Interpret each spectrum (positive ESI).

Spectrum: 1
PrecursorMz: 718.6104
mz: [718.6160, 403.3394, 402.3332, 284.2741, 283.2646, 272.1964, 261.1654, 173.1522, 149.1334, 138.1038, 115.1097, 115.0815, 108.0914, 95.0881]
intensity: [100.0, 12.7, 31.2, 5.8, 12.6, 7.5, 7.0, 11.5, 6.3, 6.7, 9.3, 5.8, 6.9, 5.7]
Low-mass fragments fit 149.1334 C11H17+. No confident formula. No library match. Elutes at 9.7 min.

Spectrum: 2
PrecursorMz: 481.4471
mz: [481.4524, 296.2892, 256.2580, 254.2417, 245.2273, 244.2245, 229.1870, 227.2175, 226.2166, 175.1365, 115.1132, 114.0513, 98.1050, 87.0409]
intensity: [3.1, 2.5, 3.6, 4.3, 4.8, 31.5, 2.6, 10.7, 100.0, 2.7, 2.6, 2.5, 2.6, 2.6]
Best ion formula, uncertain: C30H58NO3+. The selected precursor is its M+1 isotope peak. Confidence 0.54. Elutes at 9.3 min.

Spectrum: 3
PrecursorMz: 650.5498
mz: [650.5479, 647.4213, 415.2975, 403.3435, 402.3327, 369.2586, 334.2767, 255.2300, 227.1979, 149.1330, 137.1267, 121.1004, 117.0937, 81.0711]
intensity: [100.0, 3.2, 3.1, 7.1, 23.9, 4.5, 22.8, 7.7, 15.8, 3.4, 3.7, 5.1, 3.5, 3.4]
Low-mass fragments fit 149.1330 C11H17+, 81.0711 C6H9+. No confident formula. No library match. Elutes at 9.7 min.

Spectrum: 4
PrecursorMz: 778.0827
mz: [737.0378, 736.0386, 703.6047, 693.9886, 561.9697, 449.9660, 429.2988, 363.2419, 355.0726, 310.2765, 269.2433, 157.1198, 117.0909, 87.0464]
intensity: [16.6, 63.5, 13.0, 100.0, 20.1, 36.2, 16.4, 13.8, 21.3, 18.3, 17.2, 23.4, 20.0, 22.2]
Mass differences fit C3H6 to 736.0386. No confident formula. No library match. Elutes at 9.7 min.

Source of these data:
Source: Homo sapiens
MS platform: maXis
Preparation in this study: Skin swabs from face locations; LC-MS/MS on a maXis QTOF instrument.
Material: facial skin swab
Treatment: Colgate facial cleanser
Time: day 1, 8 hours after first use
Project: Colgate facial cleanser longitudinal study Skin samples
